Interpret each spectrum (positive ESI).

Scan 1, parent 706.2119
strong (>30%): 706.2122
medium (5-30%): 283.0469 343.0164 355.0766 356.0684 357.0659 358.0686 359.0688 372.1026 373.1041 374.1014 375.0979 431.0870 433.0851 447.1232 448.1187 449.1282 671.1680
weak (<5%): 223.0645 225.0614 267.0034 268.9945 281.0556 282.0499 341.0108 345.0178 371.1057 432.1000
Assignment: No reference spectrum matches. Formula candidates: C36H36NO14+ (score 0.14, explains 97%). RT 288 s.

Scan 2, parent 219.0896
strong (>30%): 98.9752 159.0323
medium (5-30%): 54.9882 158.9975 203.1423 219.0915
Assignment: Likely metal adduct ion. Confidence 0.71. RT 374 s.

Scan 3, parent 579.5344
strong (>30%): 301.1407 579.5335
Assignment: Tentative composition C37H71O4+. Another ion of the same compound would help confirm this. RT 489 s.

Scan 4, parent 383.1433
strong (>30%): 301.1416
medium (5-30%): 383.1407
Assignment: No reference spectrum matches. Formula candidates: C17H23N2O8+ (score 0.30, explains 70%). RT 650 s.

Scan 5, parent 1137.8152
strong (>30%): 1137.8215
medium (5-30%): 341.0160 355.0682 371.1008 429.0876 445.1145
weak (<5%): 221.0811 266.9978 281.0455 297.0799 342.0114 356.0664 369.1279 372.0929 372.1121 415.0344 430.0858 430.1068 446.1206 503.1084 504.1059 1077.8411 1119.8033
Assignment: Likely siloxane background ion. Confidence 0.95. RT 637 s.

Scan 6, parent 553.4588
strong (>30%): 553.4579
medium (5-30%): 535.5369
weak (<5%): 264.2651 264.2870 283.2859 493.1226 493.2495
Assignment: Ion formula C35H62NaO3+; adduct and structure open. Another ion of the same compound would help confirm this. RT 497 s.

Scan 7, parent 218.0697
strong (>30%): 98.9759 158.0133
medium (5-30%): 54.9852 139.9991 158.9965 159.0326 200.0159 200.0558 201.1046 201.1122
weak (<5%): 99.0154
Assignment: Likely calcium adduct ion: CaC7H16NO4+. Confidence 0.62. RT 147 s.

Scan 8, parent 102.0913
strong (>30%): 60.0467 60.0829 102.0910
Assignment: Tentative composition C5H12NO+. RT 530 s.

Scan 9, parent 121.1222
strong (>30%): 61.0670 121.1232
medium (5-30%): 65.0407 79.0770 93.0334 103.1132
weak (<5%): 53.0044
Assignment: Tentative composition C6H17O2+. RT 588 s.

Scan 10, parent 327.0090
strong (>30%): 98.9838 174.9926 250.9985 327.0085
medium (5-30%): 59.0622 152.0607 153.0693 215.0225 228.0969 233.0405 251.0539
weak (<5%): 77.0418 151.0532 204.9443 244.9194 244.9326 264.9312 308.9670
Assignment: Ion C9H19Cl3O4P+, likely [M+H]+ of C9H18Cl3O4P; structure open. RT 148 s.

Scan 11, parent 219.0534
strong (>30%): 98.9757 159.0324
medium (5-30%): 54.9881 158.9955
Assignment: Likely metal adduct ion. Confidence 0.60. RT 141 s.

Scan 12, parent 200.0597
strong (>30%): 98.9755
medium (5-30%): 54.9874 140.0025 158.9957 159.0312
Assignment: Likely calcium adduct ion: CaC7H14NO3+. Confidence 0.58. RT 478 s.

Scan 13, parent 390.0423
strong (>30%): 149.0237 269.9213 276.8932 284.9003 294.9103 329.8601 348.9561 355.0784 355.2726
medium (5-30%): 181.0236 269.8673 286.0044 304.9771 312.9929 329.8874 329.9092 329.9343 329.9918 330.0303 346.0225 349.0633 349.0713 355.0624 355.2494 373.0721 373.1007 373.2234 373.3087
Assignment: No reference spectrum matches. No formula scored well. RT 708 s.

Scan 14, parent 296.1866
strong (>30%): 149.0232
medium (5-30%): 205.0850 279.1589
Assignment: Likely Dibutyl phthalate, CCCCOC(=O)c1ccccc1C(=O)OCCCC or a close isomer (C16H22O4, [M+NH4]+). Class: Benzene and substituted derivatives. Confidence 0.90. RT 376 s.
Assigned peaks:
m/z 149.0232 C8H5O3+
m/z 279.1589 C16H23O4+
Chance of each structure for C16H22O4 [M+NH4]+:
Dibutyl phthalate, CCCCOC(=O)c1ccccc1C(=O)OCCCC 45%
Diisobutyl phthalate, CC(C)COC(=O)c1ccccc1C(=O)OCC(C)C 3%
other 52%

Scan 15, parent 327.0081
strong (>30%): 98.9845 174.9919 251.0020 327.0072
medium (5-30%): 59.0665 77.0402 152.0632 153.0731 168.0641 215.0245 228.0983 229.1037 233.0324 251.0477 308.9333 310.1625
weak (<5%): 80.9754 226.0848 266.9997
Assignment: Ion C9H19Cl3O4P+, likely [M+H]+ of C9H18Cl3O4P; structure open. RT 420 s.

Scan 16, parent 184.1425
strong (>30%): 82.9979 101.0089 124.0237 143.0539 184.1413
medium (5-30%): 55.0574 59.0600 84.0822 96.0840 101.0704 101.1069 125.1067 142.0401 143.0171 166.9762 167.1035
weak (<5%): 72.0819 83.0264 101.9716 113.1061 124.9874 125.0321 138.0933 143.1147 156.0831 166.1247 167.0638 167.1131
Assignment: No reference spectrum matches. No formula scored well. Fragments with one fitting formula: 113.1061 C6H13N2+, 101.1069 C5H13N2+, 101.0704 C4H9N2O+, 72.0819 C4H10N+, 59.0600 C2H7N2+. RT 162 s.

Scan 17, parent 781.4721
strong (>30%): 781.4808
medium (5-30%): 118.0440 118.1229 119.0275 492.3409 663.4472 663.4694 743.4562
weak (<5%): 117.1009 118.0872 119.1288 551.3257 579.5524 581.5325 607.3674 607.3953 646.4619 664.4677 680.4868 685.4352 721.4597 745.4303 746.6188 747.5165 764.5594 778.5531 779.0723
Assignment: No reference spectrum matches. No formula scored well. Fragments with one fitting formula: 118.1229 C6H16NO+, 118.0872 C5H12NO2+. RT 458 s.

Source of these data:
Sample origin: Mus musculus
This injection: strain: C57BL/6; material: lipid standards; run type: standard
Project: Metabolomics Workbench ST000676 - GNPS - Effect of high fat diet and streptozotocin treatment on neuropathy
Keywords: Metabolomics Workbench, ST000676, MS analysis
